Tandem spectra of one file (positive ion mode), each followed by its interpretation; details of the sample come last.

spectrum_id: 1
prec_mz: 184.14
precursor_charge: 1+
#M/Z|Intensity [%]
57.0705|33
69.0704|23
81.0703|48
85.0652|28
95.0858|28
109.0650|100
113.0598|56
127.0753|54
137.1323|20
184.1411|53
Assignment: C11H19O2+; most likely C11H18O2 as [M+H]+. No structure assigned. What was isolated is the M+1 isotope of that ion. Confidence 0.71. Elutes at 268 s.

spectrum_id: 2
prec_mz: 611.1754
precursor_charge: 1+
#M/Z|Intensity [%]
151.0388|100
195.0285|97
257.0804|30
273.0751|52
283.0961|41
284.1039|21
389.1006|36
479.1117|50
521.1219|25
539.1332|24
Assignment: Unknown. Elutes at 274 s.

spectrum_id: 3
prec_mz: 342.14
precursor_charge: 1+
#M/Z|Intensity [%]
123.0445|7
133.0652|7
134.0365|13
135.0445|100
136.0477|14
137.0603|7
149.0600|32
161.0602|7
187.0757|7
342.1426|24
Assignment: Best ion formula, uncertain: C20H21O5+. What was isolated is the M+1 isotope of that ion. Confidence 0.78. Elutes at 276 s.

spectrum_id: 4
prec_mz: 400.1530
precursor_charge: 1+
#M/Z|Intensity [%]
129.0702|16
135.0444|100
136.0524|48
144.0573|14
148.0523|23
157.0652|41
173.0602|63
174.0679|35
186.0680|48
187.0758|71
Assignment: No annotation. Elutes at 277 s.

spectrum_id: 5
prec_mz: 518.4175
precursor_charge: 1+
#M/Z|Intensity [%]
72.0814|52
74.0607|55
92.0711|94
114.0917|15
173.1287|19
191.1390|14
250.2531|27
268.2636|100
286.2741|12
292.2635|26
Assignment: Low-mass fragments fit 92.0711 C3H10NO2+, 74.0607 C3H8NO+, 72.0814 C4H10N+. Elutes at 284 s.

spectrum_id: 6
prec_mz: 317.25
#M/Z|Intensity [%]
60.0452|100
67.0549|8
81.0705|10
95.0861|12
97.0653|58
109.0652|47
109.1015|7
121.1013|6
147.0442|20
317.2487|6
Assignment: Low-mass fragments fit 95.0861 C7H11+, 81.0705 C6H9+, 67.0549 C5H7+, 60.0452 C2H6NO+. Elutes at 284 s.

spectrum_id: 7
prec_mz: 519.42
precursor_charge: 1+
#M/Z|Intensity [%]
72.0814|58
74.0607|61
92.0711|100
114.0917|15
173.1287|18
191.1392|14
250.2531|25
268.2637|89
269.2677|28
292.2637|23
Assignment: Best ion formula, uncertain: C27H56N3O6+. What was isolated is the M+1 isotope of that ion. Confidence 0.74. Elutes at 284 s.

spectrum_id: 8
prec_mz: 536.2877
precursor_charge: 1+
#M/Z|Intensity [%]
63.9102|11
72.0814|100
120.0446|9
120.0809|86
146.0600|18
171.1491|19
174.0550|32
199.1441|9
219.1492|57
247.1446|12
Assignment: Low-mass fragments fit 72.0814 C4H10N+. Elutes at 289 s.

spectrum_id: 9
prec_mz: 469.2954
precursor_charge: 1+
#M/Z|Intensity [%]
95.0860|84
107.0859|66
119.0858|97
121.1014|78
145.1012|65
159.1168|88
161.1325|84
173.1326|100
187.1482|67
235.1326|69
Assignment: Not annotated. Elutes at 294 s.

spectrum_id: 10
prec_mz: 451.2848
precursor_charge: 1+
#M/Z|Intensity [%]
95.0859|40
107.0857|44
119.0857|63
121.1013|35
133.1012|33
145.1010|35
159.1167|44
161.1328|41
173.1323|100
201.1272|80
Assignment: No confident match or formula. Elutes at 295 s.

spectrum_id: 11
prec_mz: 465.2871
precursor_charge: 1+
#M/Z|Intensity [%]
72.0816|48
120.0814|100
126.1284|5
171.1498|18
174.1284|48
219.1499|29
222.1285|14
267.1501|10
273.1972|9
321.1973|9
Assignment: Low-mass fragments fit 126.1284 C8H16N+, 120.0814 C8H10N+, 72.0816 C4H10N+. Elutes at 299 s.

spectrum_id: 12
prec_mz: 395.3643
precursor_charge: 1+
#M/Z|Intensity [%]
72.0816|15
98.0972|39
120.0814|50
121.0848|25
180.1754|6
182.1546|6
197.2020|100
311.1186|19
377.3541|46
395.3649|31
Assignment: Low-mass fragments fit 121.0848 C5H13O3+, 120.0814 C8H10N+, 98.0972 C6H12N+, 72.0816 C4H10N+. Elutes at 299 s.

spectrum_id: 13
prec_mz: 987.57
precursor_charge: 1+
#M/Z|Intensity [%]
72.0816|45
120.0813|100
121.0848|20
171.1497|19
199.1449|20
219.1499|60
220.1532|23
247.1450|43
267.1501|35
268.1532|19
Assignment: Low-mass fragments fit 120.0813 C8H10N+, 72.0816 C4H10N+. Elutes at 299 s.

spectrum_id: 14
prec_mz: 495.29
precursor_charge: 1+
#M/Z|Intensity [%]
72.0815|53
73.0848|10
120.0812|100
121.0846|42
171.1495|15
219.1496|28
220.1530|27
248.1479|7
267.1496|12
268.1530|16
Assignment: Low-mass fragments fit 72.0815 C4H10N+. Elutes at 299 s.

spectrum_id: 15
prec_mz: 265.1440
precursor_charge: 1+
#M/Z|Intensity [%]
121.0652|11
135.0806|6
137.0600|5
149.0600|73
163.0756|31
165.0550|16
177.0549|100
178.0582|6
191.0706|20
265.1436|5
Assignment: Unknown. Elutes at 301 s.

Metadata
Sample origin: Euphorbiaceae
Instrument: Q-Exactive Plus
Preparation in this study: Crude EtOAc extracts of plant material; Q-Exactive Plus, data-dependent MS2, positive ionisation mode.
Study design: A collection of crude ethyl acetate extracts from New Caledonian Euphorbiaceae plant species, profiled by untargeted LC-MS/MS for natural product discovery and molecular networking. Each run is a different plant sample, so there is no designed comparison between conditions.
Extract: ethyl acetate
Method: Q-Exactive Plus, ddMS2, positive mode
Material: plant crude extract
Setting: New Caledonia
Data set: New Caledonian Euphorbiaceae part1
